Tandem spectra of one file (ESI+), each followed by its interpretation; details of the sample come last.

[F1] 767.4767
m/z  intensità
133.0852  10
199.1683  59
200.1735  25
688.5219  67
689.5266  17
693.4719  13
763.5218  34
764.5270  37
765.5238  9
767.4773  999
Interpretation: Ion formula probably C36H72NaO15+. Observed at 342 s.

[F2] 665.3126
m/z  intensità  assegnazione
89.0613  87
339.2853  88
425.2253  77  C24H34NaO5+
485.2566  117  C21H41O12+
545.2712  107
605.2942  180
606.2998  89
662.3939  52
663.3967  53
665.3130  999  precursor
Interpretation: Ion formula probably C32H50NaO13+. Observed at 336 s.

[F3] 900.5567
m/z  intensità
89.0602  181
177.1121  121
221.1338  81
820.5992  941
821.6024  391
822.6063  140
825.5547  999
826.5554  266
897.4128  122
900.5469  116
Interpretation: Low-mass fragments fit 89.0602 C4H9O2+. Observed at 344 s.

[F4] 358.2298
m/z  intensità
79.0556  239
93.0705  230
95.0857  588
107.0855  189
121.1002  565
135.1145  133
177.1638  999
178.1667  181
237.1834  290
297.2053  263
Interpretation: Low-mass fragments fit 107.0855 C8H11+, 95.0857 C7H11+, 93.0705 C7H9+, 79.0556 C6H7+. Observed at 347 s.

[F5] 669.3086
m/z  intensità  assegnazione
157.0993  46
227.1794  176  C17H23+
228.1793  61
489.2447  54  C25H38NaO8+
549.2662  90
609.2857  204  C29H46NaO12+
610.2954  81
622.3949  50
667.3337  59
669.3090  999  precursor
Interpretation: Ion formula probably C31H50NaO14+. Observed at 349 s.

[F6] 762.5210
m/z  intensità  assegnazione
89.0591  78  C4H9O2+
133.0851  57  C6H13O3+
177.1111  36
199.1684  999  C12H23O2+
200.1724  165
745.4960  64  C36H73O15+
746.4990  37
762.5200  612  precursor
Interpretation: [M+NH4]+ of C36H72O15, probably CCCCCCCCCC(=O)OCCOCCOCCOCCOCCOCCOCCOCCOCCOCCOCCOCCOCCO. Observed at 343 s.
Chance of each structure for C36H72O15 [M+NH4]+: CCCCCCCCCC(=O)OCCOCCOCCOCCOCCOCCOCCOCCOCCOCCOCCOCCOCCO 0.73 | something else 0.27

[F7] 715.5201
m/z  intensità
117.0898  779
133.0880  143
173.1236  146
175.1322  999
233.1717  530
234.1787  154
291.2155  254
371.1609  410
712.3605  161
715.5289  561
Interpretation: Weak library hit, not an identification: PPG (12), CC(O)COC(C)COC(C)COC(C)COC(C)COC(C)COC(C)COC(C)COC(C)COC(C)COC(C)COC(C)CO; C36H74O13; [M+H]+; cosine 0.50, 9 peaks. Observed at 337 s.

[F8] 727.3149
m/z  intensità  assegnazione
89.0486  67
157.0992  72
225.1644  167  C17H21+
285.1849  79
413.2669  177
607.2678  134
667.2985  310
668.2984  162
725.3380  319
727.3143  999  precursor
Interpretation: Ion formula probably C33H52NaO16+. This ion alone may not settle the call. Observed at 330 s.

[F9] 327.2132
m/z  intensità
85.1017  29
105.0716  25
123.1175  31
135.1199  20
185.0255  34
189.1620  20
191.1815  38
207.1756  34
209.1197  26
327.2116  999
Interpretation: Ion formula C16H32NaO5+; adduct and structure open. This ion alone may not settle the call. Observed at 340 s.

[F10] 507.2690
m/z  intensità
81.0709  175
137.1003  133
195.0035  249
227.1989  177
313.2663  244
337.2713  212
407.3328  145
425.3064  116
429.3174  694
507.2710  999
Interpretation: Ion formula probably C22H45NaO9P+. This ion alone may not settle the call. Observed at 337 s.

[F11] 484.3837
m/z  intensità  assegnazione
85.1011  147  C6H13+
89.0599  367  C4H9O2+
133.0862  360  C6H13O3+
177.1125  141  C8H17O4+
229.2173  148  C14H29O2+
327.2036  189  C14H31O8+
340.2960  161
467.3575  999  C24H51O8+
468.3597  204
484.3830  731  precursor
Interpretation: Tentatively CCCCCCCCCCOCCOCCOCCOCCOCCOCCOCCO or a related isomer (C24H50O8, [M+NH4]+). Observed at 360 s.
Chance of each structure for C24H50O8 [M+NH4]+: CCCCCCCCCCOCCOCCOCCOCCOCCOCCOCCO 0.55 | CC(C)CCCCCCCOCCOCCOCCOCCOCCOCCOCCO 0.06 | something else 0.39

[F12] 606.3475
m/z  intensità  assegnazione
133.0858  335  C6H13O3+
229.1946  568  C17H25+
289.2141  284  C19H29O2+
409.2545  340  C23H37O6+
469.2780  330  C25H41O8+
529.2997  528  C27H45O10+
530.3051  370
556.3551  581
603.4070  999
604.4127  509
Interpretation: Ion formula probably C29H52NO12+. This scan alone may not settle the call. Observed at 361 s.

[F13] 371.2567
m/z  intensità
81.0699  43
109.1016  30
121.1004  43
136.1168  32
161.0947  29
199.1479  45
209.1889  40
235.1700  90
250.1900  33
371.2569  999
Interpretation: Ion formula probably C24H35O3+. Observed at 352 s.

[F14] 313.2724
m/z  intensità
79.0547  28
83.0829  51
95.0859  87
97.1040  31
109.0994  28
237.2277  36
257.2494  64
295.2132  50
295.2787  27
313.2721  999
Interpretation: Likely formula C19H36O3 ([M+H]+, ion C19H37O3+). Observed at 347 s.

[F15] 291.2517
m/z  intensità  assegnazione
85.0998  133  C6H13+
89.0099  70
89.0599  459
90.0619  58
107.0697  87  C4H11O3+
133.0880  203
137.0546  55
151.0965  999  C6H15O4+
158.9990  60
291.2531  113  precursor
Interpretation: Likely formula C16H34O4 ([M+H]+, ion C16H35O4+). This scan alone may not settle the call. Observed at 356 s.
Chance of each structure for C16H34O4 [M+H]+: 2-[2-(2-decoxyethoxy)ethoxy]ethanol, CCCCCCCCCCOCCOCCOCCO 0.24 | something else 0.76

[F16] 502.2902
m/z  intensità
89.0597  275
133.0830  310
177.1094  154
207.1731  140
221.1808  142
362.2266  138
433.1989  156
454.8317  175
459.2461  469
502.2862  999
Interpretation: Ion formula probably C23H46NNaO7P+. This scan alone may not settle the call. Observed at 362 s.

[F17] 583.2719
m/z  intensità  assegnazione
199.1682  424  C12H23O2+
201.1628  270
343.1894  44  C19H28NaO4+
403.2074  89  C21H32NaO6+
463.2350  114  C25H35O8+
523.2519  231
524.2537  41
569.3851  61
581.2898  140
583.2722  999  precursor
Interpretation: Ion formula probably C27H44NaO12+. Observed at 340 s.

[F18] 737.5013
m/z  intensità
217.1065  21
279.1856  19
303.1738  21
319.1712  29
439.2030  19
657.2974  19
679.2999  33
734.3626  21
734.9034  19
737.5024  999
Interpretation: Ion formula C36H74NaO13+; adduct and structure open. This ion alone may not settle the call. Observed at 337 s.

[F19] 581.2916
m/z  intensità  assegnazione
201.1638  137  C15H21+
401.2316  87  C24H33O5+
441.2518  94  C23H37O8+
461.2371  165  C22H37O10+
463.2307  119  C25H35O8+
521.2744  210  C28H41O9+
522.2731  121
523.2548  125  C27H39O10+
579.2827  117
581.2910  999  precursor
Interpretation: Ion formula probably C30H45O11+. This scan alone may not settle the call. Observed at 337 s.

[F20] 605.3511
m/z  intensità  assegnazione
149.0213  125
163.0386  510  C9H7O3+
193.0480  259
207.0631  606
237.0748  544
399.1068  275
429.1183  324
556.3585  121
591.1533  132
605.3506  999  precursor
Interpretation: [M+Na]+ of C28H54O12; best candidate, uncertain: CCCCCCCCCC(=O)OCCOCCOCCOCCOCCOCCOCCOCCOCC(=O)O. This scan alone may not settle the call. Observed at 345 s.
Chance of each structure for C28H54O12 [M+Na]+: CCCCCCCCCC(=O)OCCOCCOCCOCCOCCOCCOCCOCCOCC(=O)O 0.66 | something else 0.34

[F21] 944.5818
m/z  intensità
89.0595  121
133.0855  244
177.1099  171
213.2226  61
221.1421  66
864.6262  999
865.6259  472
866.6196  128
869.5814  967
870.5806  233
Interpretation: Precursor loses C2H2O3 to 870.5806. Low-mass fragments fit 89.0595 C4H9O2+. Observed at 345 s.

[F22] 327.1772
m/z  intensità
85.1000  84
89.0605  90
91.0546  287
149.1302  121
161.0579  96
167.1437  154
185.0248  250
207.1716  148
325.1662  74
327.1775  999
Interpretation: Low-mass fragments fit 91.0546 C7H7+, 89.0605 C4H9O2+, 85.1000 C6H13+. Observed at 335 s.

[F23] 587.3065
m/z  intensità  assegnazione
133.0883  398
143.0858  193  C11H11+
145.1005  159  C11H13+
157.0988  184
177.1118  163  C8H17O4+
227.1797  999  C17H23+
245.1901  157  C17H25O+
287.2007  575  C19H27O2+
525.3010  188  C28H45O9+
585.3100  323
Interpretation: Ion formula probably C29H47O12+. This scan alone may not settle the call. Observed at 350 s.

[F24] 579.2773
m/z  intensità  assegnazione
119.0865  183  C9H11+
161.1336  181  C12H17+
267.1187  226
399.2198  153  C17H35O10+
459.2372  197
461.2020  125
519.2557  134  C26H40NaO9+
521.2612  195
577.3875  212
579.2823  999  precursor
Interpretation: Ion formula probably C28H44NaO11+. This scan alone may not settle the call. Observed at 329 s.

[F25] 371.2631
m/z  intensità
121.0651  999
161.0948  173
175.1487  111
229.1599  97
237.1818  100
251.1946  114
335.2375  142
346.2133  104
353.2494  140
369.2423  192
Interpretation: Tentative formulas, best first: C18H35N4O4+ 0.15. Observed at 345 s.

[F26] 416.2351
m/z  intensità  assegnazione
81.0716  59
95.0858  45  C7H11+
119.0846  246  C9H11+
123.0797  38
133.1004  150  C10H13+
147.1165  110  C11H15+
175.1469  999  C13H19+
176.1491  212
193.1581  48  C13H21O+
416.2340  100  precursor
Interpretation: [M+H]+ of C23H33N3O2S; best candidate, uncertain: Cc1cc(C(C)(C)C)cc(C)c1CN1CCN(c2ccc(S(N)(=O)=O)cc2)CC1. Observed at 332 s.
Chance of each structure for C23H33N3O2S [M+H]+: Cc1cc(C(C)(C)C)cc(C)c1CN1CCN(c2ccc(S(N)(=O)=O)cc2)CC1 0.51 | something else 0.49

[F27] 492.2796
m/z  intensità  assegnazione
91.0566  50
105.0677  52
119.0856  118  C9H11+
133.1007  205  C10H13+
175.1475  999  C13H19+
176.1523  208
355.2104  54  C19H31O6+
356.2067  48  C18H30NO6+
415.2316  289  C21H35O8+
416.2330  130
Interpretation: Likely formula C23H38O10 ([M+NH4]+, ion C23H42NO10+). Observed at 330 s.
Chance of each structure for C23H38O10 [M+NH4]+: (4,6,7,9-tetraacetyloxy-5-propyldecan-2-yl) acetate, CCCC(C(CC(C)OC(C)=O)OC(C)=O)C(OC(C)=O)C(CC(C)OC(C)=O)OC(C)=O 0.09 | CCCC(CC(CC(CC(CC(C)OC(C)=O)OC(C)=O)OC(C)=O)OC(C)=O)OC(C)=O (in silico) 0.05 | something else 0.86

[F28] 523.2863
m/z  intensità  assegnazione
147.1162  122  C11H15+
203.1792  157  C15H23+
264.2071  114
343.2214  171  C20H32NaO3+
403.2461  183
405.2243  155
463.2636  291  C24H40NaO7+
465.2477  411
521.2736  279
523.2864  999  precursor
Interpretation: Ion formula probably C26H44NaO9+. This scan alone may not settle the call. Observed at 352 s.

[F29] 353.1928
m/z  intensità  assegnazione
95.0854  39  C7H11+
109.1022  20  C8H13+
151.1480  25  C11H19+
233.1492  16  C13H22NaO2+
263.2343  15
291.1906  14  C16H28NaO3+
293.1710  120  C15H26NaO4+
294.1779  26
351.2125  125
353.1923  999  precursor
Interpretation: Likely formula C17H30O6 ([M+Na]+, ion C17H30NaO6+). Observed at 339 s.
Chance of each structure for C17H30O6 [M+Na]+: (3,7-diacetyloxy-2,8-dimethylnonan-5-yl) acetate, CC(=O)OC(CC(OC(C)=O)C(C)C)CC(OC(C)=O)C(C)C 0.11 | 2,2-bis(acetyloxymethyl)nonyl acetate, CCCCCCCC(COC(C)=O)(COC(C)=O)COC(C)=O 0.11 | something else 0.78

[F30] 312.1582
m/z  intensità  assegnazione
85.1021  120  C6H13+
112.0743  348  C6H10NO+
141.0692  588  C11H9+
149.0608  127  C9H9O2+
161.0594  162  C10H9O2+
169.0650  507  C12H9O+
170.0661  130
197.0574  287  C13H9O2+
227.0707  781  C14H11O3+
312.1585  999  precursor
Interpretation: [M+H]+ of C19H21NO3, probably Piperettine, O=C(C=CC=CC=Cc1ccc2c(c1)OCO2)N1CCCCC1. Observed at 330 s.
Chance of each structure for C19H21NO3 [M+H]+: Piperettine, O=C(C=CC=CC=Cc1ccc2c(c1)OCO2)N1CCCCC1 0.71 | something else 0.29

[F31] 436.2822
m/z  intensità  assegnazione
121.1007  779  C9H13+
177.1639  813  C13H21+
237.1943  354
297.2082  279
317.2078  488  C20H29O3+
319.1887  290
358.2315  349  C15H37NO6P+
377.2297  935
379.2021  999
393.2412  285  C19H38O6P+
Interpretation: Ion formula probably C21H43NO6P+. This scan alone may not settle the call. Observed at 353 s.

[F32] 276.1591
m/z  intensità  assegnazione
135.1126  30
160.0731  47
172.0738  38  C11H10NO+
186.0887  64
187.0954  26
202.1228  39  C13H16NO+
203.1307  27
260.1276  264  C15H18NO3+
261.1290  87
276.1579  999  precursor
Interpretation: Likely formula C16H21NO3 ([M+H]+, ion C16H22NO3+). This scan alone may not settle the call. Observed at 344 s.

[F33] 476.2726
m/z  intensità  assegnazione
120.9656  46
154.9383  42  CO7P+
313.2724  80  C19H37O3+
314.2801  72
415.2263  94
425.2731  56
433.2328  589  C19H39NaO7P+
434.2301  68  C18H38NNaO7P+
473.3368  53
476.2733  999  precursor
Interpretation: Tentatively the lipid LPE 16:0 (C21H44NO7P, [M+Na]+). Observed at 353 s.

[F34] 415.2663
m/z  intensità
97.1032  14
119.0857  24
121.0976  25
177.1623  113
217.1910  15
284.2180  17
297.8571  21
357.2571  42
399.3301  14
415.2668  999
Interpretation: Ion formula probably C22H39O7+. This scan alone may not settle the call. Observed at 360 s.

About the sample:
Organism or sample type: Homo sapiens
Mass spectrometer: maXis
Study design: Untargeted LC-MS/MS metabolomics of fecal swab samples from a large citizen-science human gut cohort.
Sample: material: feces; clinical group: healthy; extract: 90% ethanol, resuspended in 50% methanol
Dataset: AmericanGut3K dataset
Accession: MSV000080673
